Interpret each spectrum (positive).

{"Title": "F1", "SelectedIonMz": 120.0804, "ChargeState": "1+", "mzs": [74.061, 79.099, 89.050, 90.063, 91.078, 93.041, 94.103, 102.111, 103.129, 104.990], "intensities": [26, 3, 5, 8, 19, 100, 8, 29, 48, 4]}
Best ion formula, uncertain: C8H10N+. This scan alone may not settle the call. Much of the strong signal is not assigned to this ion. Elutes at 8.4 min.

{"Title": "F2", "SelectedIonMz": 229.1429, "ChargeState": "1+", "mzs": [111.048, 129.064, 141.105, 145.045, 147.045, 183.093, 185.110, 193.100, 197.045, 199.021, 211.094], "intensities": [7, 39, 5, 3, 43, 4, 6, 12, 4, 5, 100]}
Best ion formula, uncertain: C12H21O4+. This scan alone may not settle the call. Much of the strong signal is not assigned to this ion. Elutes at 8.4 min.

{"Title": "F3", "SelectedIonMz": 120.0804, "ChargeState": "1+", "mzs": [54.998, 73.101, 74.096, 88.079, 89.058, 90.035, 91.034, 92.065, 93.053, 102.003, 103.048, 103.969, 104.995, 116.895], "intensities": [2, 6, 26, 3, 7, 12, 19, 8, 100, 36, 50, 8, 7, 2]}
Best ion formula, uncertain: C8H10N+. This scan alone may not settle the call. Much of the strong signal is not assigned to this ion. Elutes at 8.4 min.

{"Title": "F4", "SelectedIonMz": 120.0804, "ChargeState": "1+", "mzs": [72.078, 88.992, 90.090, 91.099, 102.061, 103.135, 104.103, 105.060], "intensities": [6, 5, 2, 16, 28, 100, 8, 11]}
Best ion formula, uncertain: C8H10N+. This scan alone may not settle the call. Much of the strong signal is not assigned to this ion. Elutes at 8.3 min.

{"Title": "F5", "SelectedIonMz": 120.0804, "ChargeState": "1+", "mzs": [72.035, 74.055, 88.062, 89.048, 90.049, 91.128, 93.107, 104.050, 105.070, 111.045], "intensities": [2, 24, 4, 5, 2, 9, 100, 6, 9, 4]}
Best ion formula, uncertain: C8H10N+. This scan alone may not settle the call. Much of the strong signal is not assigned to this ion. Elutes at 8.3 min.

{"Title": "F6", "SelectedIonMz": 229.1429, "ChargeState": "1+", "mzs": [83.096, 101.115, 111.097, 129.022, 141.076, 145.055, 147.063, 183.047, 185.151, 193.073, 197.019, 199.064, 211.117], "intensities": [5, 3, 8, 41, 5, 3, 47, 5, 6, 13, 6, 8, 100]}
Best ion formula, uncertain: C12H21O4+. This scan alone may not settle the call. Much of the strong signal is not assigned to this ion. Elutes at 8.4 min.

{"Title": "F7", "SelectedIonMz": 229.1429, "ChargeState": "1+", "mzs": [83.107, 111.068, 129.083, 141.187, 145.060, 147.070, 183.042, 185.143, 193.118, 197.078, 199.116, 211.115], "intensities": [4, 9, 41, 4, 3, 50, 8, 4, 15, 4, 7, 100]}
Composition C12H21O4+; not identified further. This scan alone may not settle the call. Much of the strong signal is not assigned to this ion. Elutes at 8.3 min.

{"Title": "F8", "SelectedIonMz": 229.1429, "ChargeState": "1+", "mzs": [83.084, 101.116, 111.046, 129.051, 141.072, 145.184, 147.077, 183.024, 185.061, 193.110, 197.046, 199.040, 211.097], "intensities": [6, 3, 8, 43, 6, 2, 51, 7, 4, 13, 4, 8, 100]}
Best ion formula, uncertain: C12H21O4+. This scan alone may not settle the call. Much of the strong signal is not assigned to this ion. Elutes at 8.3 min.

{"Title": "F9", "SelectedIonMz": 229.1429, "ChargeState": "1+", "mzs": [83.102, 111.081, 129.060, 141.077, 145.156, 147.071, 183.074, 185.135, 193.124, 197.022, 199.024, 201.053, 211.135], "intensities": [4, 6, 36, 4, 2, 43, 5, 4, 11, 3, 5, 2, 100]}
Best ion formula, uncertain: C12H21O4+. This scan alone may not settle the call. Elutes at 8.3 min.

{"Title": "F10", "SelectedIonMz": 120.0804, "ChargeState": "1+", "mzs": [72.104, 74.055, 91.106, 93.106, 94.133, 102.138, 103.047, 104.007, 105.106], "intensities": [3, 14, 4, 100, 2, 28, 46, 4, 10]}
Best ion formula, uncertain: C8H10N+. This scan alone may not settle the call. Much of the strong signal is not assigned to this ion. Elutes at 8.3 min.

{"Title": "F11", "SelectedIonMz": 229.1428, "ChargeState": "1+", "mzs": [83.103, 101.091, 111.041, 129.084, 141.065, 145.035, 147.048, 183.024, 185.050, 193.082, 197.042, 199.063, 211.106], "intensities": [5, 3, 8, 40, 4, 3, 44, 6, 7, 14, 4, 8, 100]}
Best ion formula, uncertain: C12H21O4+. This scan alone may not settle the call. Much of the strong signal is not assigned to this ion. Elutes at 8.4 min.

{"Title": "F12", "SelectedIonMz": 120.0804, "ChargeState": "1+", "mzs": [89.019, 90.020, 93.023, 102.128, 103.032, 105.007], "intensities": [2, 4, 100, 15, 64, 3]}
Best ion formula, uncertain: C8H10N+. This scan alone may not settle the call. Much of the strong signal is not assigned to this ion. Elutes at 8.3 min.

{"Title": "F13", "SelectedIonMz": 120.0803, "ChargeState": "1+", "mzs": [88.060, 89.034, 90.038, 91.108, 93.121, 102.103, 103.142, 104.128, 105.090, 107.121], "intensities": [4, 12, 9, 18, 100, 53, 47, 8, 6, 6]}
Best ion formula, uncertain: C8H10N+. This scan alone may not settle the call. Much of the strong signal is not assigned to this ion. Elutes at 8.4 min.

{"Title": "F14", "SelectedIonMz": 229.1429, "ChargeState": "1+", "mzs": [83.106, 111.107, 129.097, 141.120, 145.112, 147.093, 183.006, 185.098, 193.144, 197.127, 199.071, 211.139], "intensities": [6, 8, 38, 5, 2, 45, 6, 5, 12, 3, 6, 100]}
Composition C12H21O4+; not identified further. This scan alone may not settle the call. Much of the strong signal is not assigned to this ion. Elutes at 8.3 min.

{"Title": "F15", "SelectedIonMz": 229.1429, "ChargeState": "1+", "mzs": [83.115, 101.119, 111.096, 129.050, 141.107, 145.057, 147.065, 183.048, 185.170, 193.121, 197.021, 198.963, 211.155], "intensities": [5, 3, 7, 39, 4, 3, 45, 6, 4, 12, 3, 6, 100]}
Best ion formula, uncertain: C12H21O4+. This scan alone may not settle the call. Much of the strong signal is not assigned to this ion. Elutes at 8.3 min.

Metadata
Species: Homo sapiens
Instrument: LTQ Orbitrap Velos (Thermo Scientific)
Study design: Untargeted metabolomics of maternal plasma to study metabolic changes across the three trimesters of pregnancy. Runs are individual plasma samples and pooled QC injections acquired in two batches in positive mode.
Material: maternal plasma
Title: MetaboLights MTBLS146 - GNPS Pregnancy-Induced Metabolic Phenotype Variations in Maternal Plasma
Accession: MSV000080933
